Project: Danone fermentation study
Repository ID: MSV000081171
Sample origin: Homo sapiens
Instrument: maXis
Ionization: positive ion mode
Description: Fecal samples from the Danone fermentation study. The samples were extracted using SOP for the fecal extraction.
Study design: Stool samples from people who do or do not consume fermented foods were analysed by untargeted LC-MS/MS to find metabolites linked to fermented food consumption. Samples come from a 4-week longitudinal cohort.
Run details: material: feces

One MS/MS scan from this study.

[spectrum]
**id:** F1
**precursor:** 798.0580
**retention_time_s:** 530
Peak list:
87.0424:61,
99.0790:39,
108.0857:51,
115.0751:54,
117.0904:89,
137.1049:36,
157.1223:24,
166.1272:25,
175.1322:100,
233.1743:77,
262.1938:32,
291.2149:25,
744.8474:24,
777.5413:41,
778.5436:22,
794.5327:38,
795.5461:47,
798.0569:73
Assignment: Fragments with one fitting formula: 117.0904 C6H13O2+, 115.0751 C6H11O2+. No confident formula. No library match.
